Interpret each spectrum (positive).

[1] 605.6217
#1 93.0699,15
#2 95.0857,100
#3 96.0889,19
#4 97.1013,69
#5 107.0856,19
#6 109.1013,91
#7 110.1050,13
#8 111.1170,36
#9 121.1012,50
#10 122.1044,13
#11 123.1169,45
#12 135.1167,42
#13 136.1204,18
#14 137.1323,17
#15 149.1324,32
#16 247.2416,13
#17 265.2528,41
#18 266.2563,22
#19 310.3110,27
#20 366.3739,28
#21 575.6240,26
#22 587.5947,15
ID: Ion formula probably C41H81O2+. This ion alone may not settle the call. Estimated probability 0.55. Observed at 66.9 min.

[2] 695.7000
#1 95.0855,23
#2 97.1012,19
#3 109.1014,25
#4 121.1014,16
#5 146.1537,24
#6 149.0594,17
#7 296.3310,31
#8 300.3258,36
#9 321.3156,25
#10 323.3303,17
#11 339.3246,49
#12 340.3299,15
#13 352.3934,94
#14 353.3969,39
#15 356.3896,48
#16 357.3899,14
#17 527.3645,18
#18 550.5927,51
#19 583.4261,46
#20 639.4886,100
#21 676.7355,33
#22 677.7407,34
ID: Ion formula probably C44H91N2O3+. This ion alone may not settle the call. Estimated probability 0.62. Observed at 66.9 min.

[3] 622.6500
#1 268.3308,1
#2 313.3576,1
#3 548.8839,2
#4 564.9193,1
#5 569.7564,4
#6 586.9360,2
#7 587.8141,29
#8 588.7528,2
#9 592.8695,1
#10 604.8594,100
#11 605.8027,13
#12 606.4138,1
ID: The ion is C41H84NO2+. A better scan would help confirm this. Observed at 66.8 min.

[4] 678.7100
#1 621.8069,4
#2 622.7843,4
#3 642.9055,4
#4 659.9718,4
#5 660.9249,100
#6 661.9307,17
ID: Likely inorganic or metal-containing ion. A better scan would help confirm this. Estimated probability 0.78. Observed at 66.9 min.

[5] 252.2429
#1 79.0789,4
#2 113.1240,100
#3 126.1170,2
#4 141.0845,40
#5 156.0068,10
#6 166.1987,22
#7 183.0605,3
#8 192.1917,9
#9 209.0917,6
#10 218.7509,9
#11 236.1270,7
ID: The ion is C15H30N3+. A better scan would help confirm this. Much of the strong signal is not assigned to this ion. Observed at 67.0 min.

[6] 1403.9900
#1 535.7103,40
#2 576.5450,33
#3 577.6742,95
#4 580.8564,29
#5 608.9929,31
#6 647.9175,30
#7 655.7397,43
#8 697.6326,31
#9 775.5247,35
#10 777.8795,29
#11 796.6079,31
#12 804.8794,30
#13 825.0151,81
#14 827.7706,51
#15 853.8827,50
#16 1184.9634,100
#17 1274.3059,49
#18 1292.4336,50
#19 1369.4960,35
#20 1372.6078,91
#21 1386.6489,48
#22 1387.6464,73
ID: Tentatively the lipid CL 66:0 (C75H146O17P2, [M+Na]+). Much of the strong signal is not assigned to this ion. Observed at 66.9 min.

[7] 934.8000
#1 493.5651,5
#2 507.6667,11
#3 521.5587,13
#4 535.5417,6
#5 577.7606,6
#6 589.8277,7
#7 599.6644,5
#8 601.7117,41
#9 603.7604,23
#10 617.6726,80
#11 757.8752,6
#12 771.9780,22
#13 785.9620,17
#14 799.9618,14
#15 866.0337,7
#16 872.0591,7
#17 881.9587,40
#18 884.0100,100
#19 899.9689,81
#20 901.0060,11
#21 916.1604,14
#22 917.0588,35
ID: Ion formula probably C57H108NO8+. A better scan would help confirm this. Much of the strong signal is not assigned to this ion. Observed at 66.9 min.

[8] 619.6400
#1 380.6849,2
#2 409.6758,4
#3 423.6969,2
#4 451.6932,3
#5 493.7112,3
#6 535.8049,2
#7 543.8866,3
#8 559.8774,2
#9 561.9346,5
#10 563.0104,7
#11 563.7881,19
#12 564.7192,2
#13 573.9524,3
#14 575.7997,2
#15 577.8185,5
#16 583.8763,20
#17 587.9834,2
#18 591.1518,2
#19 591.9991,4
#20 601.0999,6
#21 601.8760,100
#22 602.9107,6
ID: The ion is C42H83O2+. A better scan would help confirm this. Observed at 66.9 min.

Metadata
Organism: Homo sapiens
Acquired on: LTQ Orbitrap Velos
Material: primary human airway epithelial cells
Method: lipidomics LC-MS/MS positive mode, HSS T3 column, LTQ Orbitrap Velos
Treatment: mock infection
Time: 12 h
Project: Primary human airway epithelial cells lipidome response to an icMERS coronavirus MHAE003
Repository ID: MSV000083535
